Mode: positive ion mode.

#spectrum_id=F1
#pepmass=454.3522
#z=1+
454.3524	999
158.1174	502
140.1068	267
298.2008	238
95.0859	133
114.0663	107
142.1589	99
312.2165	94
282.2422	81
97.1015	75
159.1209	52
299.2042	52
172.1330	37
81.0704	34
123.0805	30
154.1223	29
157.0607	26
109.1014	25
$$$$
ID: Ranked ion formulas (unconfirmed): C26H48NO5+ (score 0.84, explains 77%). Assuming C26H48NO5+: main product ions: 312.2165 C17H30NO4+, 298.2008 C16H28NO4+, 282.2422 C17H32NO2+, 172.1330 C9H18NO2+, 158.1174 C8H16NO2+, 154.1223 C9H16NO+, 142.1589 C9H20N+, 140.1068 C8H14NO+, 123.0805 C8H11O+, 109.1014 C8H13+, 97.1015 C7H13+, 95.0859 C7H11+, 81.0704 C6H9+. It comes off at 4.4 min.

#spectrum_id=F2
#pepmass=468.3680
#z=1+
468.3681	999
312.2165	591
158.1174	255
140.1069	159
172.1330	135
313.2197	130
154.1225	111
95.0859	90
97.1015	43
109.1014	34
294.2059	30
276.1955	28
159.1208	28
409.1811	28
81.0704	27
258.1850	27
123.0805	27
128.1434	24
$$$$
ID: Ranked ion formulas (unconfirmed): C27H50NO5+ (score 0.84, explains 80%). Assuming C27H50NO5+: fragments: 312.2165 C17H30NO4+, 294.2059 C17H28NO3+, 172.1330 C9H18NO2+, 158.1174 C8H16NO2+, 154.1225 C9H16NO+, 123.0805 C8H11O+, 109.1014 C8H13+, 97.1015 C7H13+, 95.0859 C7H11+, 81.0704 C6H9+. It comes off at 4.7 min.

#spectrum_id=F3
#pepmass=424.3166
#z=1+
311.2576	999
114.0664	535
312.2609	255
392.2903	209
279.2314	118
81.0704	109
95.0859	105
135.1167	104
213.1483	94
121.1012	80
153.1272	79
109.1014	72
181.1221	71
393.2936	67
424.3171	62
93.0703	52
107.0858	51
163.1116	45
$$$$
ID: Ranked ion formulas (unconfirmed): C23H42N3O4+ (score 0.54, explains 89%). Top candidate: [M+H]+ of C23H41N3O4. Assuming C23H42N3O4+: main product ions: 392.2903 C22H38N3O3+, 311.2576 C19H35O3+, 279.2314 C18H31O2+, 213.1483 C12H21O3+, 181.1221 C11H17O2+, 163.1116 C11H15O+, 153.1272 C10H17O+, 135.1167 C10H15+, 121.1012 C9H13+, 114.0664 C4H8N3O+, 109.1014 C8H13+, 107.0858 C8H11+, 95.0859 C7H11+, 93.0703 C7H9+, 81.0704 C6H9+. Losses from the precursor: CH4O to 392.2903. It comes off at 4.8 min.

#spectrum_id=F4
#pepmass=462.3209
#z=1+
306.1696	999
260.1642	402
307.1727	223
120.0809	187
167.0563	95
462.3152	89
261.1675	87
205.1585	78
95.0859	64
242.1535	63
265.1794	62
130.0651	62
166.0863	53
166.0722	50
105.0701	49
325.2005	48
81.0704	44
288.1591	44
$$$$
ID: Best ion formula, uncertain: C27H44NO5+. A better scan would help confirm this. It comes off at 4.8 min.
Fragment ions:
  325.2005 C18H29O5+
  306.1696 C17H24NO4+
  288.1591 C17H22NO3+
  265.1794 C16H25O3+
  260.1642 C16H22NO2+
  242.1535 C16H20NO+
  205.1585 C14H21O+
  166.0863 C9H12NO2+
  166.0722 C5H12NO5+
  130.0651 C9H8N+
  120.0809 C8H10N+
  105.0701 C8H9+
  95.0859 C7H11+
  81.0704 C6H9+

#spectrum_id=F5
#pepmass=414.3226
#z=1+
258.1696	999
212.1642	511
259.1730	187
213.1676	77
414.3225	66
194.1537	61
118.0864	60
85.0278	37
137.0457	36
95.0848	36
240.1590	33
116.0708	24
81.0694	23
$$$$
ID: Ranked ion formulas (unconfirmed): C23H44NO5+ (score 0.41, explains 71%). Fragments with one fitting formula: 118.0864 C5H12NO2+. It comes off at 4.5 min.

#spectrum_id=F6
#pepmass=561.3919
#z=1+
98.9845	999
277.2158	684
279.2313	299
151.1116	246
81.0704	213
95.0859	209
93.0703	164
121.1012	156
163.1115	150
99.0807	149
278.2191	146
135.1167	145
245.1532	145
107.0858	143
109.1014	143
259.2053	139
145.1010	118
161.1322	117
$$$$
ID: Ranked ion formulas (unconfirmed): C30H58O7P+ (score 0.34, explains 96%). Fragments with one fitting formula: 161.1322 C12H17+, 145.1010 C11H13+, 135.1167 C10H15+, 121.1012 C9H13+, 109.1014 C8H13+, 107.0858 C8H11+, 99.0807 C6H11O+, 95.0859 C7H11+, 93.0703 C7H9+, 81.0704 C6H9+. It comes off at 4.8 min.

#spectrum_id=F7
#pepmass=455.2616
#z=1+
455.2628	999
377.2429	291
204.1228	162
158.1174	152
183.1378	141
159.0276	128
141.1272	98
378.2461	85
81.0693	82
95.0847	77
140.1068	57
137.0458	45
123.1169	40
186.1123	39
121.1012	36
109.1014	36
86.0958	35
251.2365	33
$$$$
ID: Fragments with one fitting formula: 123.1169 C9H15+, 121.1012 C9H13+, 109.1014 C8H13+, 86.0958 C5H12N+, 81.0693 C6H9+. It comes off at 4.7 min.

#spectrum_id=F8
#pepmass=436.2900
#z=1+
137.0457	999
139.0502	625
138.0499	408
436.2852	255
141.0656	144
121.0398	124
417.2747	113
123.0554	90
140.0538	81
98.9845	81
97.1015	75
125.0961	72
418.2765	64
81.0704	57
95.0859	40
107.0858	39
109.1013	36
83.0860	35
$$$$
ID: Fragments with one fitting formula: 141.0656 C6H9N2O2+, 139.0502 C6H7N2O2+, 97.1015 C7H13+, 81.0704 C6H9+. It comes off at 4.5 min.

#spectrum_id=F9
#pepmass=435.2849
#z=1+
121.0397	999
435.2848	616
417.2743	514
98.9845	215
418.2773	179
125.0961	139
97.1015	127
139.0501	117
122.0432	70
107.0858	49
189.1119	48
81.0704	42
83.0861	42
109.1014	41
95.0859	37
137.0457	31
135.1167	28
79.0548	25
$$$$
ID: Ranked ion formulas (unconfirmed): C24H39N2O5+ (score 0.87, explains 78%). Assuming C24H39N2O5+: peaks explained: 417.2743 C24H37N2O4+, 189.1119 C9H17O4+, 139.0501 C6H7N2O2+, 125.0961 C8H13O+, 121.0397 C6H5N2O+, 109.1014 C8H13+, 107.0858 C8H11+, 97.1015 C7H13+, 83.0861 C6H11+, 81.0704 C6H9+. Losses from the precursor: H2O to 417.2743. It comes off at 4.8 min.

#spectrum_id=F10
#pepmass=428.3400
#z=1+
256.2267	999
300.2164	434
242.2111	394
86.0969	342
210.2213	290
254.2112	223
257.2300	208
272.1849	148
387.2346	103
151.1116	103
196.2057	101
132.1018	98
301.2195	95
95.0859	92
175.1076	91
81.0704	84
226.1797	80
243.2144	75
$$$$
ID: Fragments with one fitting formula: 95.0859 C7H11+, 86.0969 C5H12N+, 81.0704 C6H9+. Often a marker: 86.0969 (leucine or isoleucine immonium); isomers are possible. It comes off at 4.5 min.

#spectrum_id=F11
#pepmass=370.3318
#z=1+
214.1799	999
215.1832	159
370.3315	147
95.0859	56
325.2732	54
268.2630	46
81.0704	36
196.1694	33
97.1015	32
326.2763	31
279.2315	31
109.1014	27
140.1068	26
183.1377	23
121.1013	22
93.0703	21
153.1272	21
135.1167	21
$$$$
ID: Likely formula C22H43NO3 ([M+H]+, ion C22H44NO3+). It comes off at 4.8 min.
Fragment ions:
  370.3315 C22H44NO3+ precursor
  325.2732 C20H37O3+ loss of C2H7N
  268.2630 C17H34NO+
  214.1799 C12H24NO2+
  95.0859 C7H11+

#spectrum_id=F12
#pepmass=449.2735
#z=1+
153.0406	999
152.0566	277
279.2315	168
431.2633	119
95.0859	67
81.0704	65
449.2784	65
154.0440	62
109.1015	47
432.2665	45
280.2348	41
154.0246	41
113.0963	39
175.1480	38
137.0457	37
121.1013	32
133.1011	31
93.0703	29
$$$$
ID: Losses from the precursor: H2O to 431.2633. Fragments with one fitting formula: 95.0859 C7H11+, 81.0704 C6H9+. It comes off at 4.5 min.

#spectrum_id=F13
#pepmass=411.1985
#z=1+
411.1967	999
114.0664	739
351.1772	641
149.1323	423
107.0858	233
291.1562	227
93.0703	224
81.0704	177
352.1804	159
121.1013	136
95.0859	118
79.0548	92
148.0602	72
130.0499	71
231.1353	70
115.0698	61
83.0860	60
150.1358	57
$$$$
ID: Ranked ion formulas (unconfirmed): C17H27N6O6+ (score 0.14, explains 89%). Losses from the precursor: C2H4O2 to 351.1772. Fragments with one fitting formula: 149.1323 C11H17+, 130.0499 C5H8NO3+, 121.1013 C9H13+, 114.0664 C4H8N3O+, 107.0858 C8H11+, 95.0859 C7H11+, 93.0703 C7H9+, 83.0860 C6H11+, 81.0704 C6H9+, 79.0548 C6H7+. It comes off at 4.8 min.

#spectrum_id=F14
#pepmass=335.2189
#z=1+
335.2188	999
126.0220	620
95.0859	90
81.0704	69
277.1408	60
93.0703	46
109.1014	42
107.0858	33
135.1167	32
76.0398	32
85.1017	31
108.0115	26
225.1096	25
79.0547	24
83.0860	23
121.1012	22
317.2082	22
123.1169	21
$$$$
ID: Likely formula C18H32O4 ([M+Na]+, ion C18H32NaO4+). It comes off at 4.8 min.

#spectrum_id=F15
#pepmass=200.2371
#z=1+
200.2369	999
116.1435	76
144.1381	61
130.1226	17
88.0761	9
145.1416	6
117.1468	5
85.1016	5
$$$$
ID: Ion formula C13H30N+; adduct and structure open. It comes off at 4.8 min.

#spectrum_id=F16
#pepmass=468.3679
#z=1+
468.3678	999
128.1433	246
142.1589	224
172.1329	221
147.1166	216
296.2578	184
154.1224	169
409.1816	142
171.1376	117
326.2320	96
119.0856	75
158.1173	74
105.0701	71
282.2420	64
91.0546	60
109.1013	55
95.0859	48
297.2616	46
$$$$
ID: Ranked ion formulas (unconfirmed): C27H50NO5+ (score 0.83, explains 87%). Assuming C27H50NO5+: fragment formulas: 326.2320 C18H32NO4+, 296.2578 C18H34NO2+, 282.2420 C17H32NO2+, 172.1329 C9H18NO2+, 171.1376 C10H19O2+, 158.1173 C8H16NO2+, 154.1224 C9H16NO+, 147.1166 C11H15+, 119.0856 C9H11+, 109.1013 C8H13+, 105.0701 C8H9+, 95.0859 C7H11+, 91.0546 C7H7+. It comes off at 4.5 min.

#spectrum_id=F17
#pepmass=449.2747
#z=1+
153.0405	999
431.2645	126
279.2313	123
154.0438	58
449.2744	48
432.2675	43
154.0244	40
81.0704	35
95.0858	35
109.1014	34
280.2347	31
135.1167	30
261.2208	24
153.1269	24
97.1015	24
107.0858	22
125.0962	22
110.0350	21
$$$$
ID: Ranked ion formulas (unconfirmed): C23H37N4O5+ (score 0.58, explains 86%). Top candidate: [M+H]+ of C23H36N4O5. Assuming C23H37N4O5+: fragment formulas: 431.2645 C23H35N4O4+, 279.2313 C18H31O2+, 153.0405 C5H5N4O2+. Losses from the precursor: H2O to 431.2645. It comes off at 4.6 min.

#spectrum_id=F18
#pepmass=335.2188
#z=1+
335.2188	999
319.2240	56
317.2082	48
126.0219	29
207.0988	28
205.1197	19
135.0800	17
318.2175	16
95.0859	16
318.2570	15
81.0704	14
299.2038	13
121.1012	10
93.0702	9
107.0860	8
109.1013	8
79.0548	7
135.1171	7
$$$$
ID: Likely formula C18H32O4 ([M+Na]+, ion C18H32NaO4+). It comes off at 4.5 min.
Fragment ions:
  335.2188 C18H32NaO4+ precursor
  317.2082 C18H30NaO3+ loss of H2O
  207.0988 C10H16NaO3+
  205.1197 C11H18NaO2+
  135.1171 C10H15+
  135.0800 C9H11O+
  121.1012 C9H13+
  109.1013 C8H13+
  107.0860 C8H11+
  95.0859 C7H11+
  93.0702 C7H9+
  81.0704 C6H9+
  79.0548 C6H7+
Possible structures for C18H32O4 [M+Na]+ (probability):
  0.09 CCCCCC1OC1CC1OC1CCCCCCCC(=O)O
  0.91 other

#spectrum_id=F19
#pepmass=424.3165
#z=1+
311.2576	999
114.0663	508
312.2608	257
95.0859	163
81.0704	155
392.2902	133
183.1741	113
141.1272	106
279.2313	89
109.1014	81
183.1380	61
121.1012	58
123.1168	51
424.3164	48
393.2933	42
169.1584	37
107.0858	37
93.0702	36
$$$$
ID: Ranked ion formulas (unconfirmed): C23H42N3O4+ (score 0.61, explains 89%). Top candidate: [M+H]+ of C23H41N3O4. Assuming C23H42N3O4+: fragment formulas: 392.2902 C22H38N3O3+, 311.2576 C19H35O3+, 279.2313 C18H31O2+, 183.1741 C12H23O+, 183.1380 C11H19O2+, 141.1272 C9H17O+, 123.1168 C9H15+, 121.1012 C9H13+, 114.0663 C4H8N3O+, 109.1014 C8H13+, 95.0859 C7H11+, 81.0704 C6H9+. Losses from the precursor: CH4O to 392.2902. It comes off at 4.7 min.

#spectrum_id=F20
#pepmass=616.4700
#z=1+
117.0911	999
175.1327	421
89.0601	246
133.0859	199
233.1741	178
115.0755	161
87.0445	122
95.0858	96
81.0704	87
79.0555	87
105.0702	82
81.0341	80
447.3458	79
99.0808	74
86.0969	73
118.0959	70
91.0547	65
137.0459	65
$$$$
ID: Fragments with one fitting formula: 117.0911 C6H13O2+, 115.0755 C6H11O2+, 105.0702 C8H9+, 99.0808 C6H11O+, 95.0858 C7H11+, 91.0547 C7H7+, 89.0601 C4H9O2+, 87.0445 C4H7O2+, 86.0969 C5H12N+, 81.0704 C6H9+, 81.0341 C5H5O+. Often a marker: 89.0601 (polyethylene glycol unit); isomers are possible. It comes off at 4.5 min.

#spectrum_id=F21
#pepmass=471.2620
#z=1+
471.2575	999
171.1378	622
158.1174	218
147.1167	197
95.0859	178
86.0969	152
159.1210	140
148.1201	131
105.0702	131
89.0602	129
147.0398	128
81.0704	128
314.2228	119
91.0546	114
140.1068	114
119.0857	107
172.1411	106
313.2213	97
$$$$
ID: Fragments with one fitting formula: 147.1167 C11H15+, 119.0857 C9H11+, 105.0702 C8H9+, 95.0859 C7H11+, 91.0546 C7H7+, 89.0602 C4H9O2+, 86.0969 C5H12N+, 81.0704 C6H9+. Often a marker: 91.0546 (benzyl or tropylium), 89.0602 (polyethylene glycol unit), 86.0969 (leucine or isoleucine immonium); isomers are possible. It comes off at 4.5 min.

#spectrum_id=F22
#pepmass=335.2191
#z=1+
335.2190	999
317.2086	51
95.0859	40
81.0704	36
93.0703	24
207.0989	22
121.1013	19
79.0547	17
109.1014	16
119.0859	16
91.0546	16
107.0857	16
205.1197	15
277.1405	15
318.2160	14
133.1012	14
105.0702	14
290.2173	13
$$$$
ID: Losses from the precursor: H2O to 317.2086. Fragments with one fitting formula: 121.1013 C9H13+, 119.0859 C9H11+, 109.1014 C8H13+, 107.0857 C8H11+, 105.0702 C8H9+, 95.0859 C7H11+, 93.0703 C7H9+, 91.0546 C7H7+, 81.0704 C6H9+, 79.0547 C6H7+. Often a marker: 91.0546 (benzyl or tropylium); isomers are possible. It comes off at 4.6 min.

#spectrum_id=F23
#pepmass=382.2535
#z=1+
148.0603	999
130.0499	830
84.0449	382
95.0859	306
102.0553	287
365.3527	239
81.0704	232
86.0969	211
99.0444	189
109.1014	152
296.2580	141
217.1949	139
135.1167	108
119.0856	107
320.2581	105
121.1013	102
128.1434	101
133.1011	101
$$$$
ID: Fragments with one fitting formula: 135.1167 C10H15+, 130.0499 C5H8NO3+, 128.1434 C8H18N+, 121.1013 C9H13+, 119.0856 C9H11+, 109.1014 C8H13+, 102.0553 C4H8NO2+, 99.0444 C5H7O2+, 95.0859 C7H11+, 86.0969 C5H12N+, 84.0449 C4H6NO+, 81.0704 C6H9+. Often a marker: 86.0969 (leucine or isoleucine immonium), 84.0449 (glutamate or glutamine fragment); isomers are possible. It comes off at 4.6 min.

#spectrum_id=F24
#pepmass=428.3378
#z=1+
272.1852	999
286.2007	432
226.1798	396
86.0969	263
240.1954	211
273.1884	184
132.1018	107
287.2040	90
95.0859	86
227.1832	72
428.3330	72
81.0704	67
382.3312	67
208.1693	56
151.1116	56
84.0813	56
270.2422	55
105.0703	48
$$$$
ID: Likely formula C24H45NO5 ([M+H]+, ion C24H46NO5+). It comes off at 4.6 min.
Fragment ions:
  428.3330 C24H46NO5+ precursor
  382.3312 C23H44NO3+ loss of CH2O2
  286.2007 C15H28NO4+
  272.1852 C14H26NO4+
  270.2422 C16H32NO2+
  240.1954 C14H26NO2+
  226.1798 C13H24NO2+
  208.1693 C13H22NO+
  151.1116 C10H15O+
  132.1018 C6H14NO2+
  105.0703 C8H9+
  95.0859 C7H11+
  86.0969 C5H12N+
  84.0813 C5H10N+
  81.0704 C6H9+

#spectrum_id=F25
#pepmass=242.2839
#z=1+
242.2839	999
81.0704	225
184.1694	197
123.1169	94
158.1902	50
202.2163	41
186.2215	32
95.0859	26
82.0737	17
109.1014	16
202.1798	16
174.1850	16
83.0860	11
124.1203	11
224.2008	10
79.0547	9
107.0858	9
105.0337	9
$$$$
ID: Ion formula C16H36N+; adduct and structure open. It comes off at 4.8 min.

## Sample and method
Organism or sample type: Homo sapiens
Instrument: Q Exactive
Preparation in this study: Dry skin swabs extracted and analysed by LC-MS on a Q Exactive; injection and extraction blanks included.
Clinical group: post rupture
Material: skin swab, left hip (dry swab)
Time: 18 days since placement
Dataset: Swabs from Forensics Body Decomposition Project
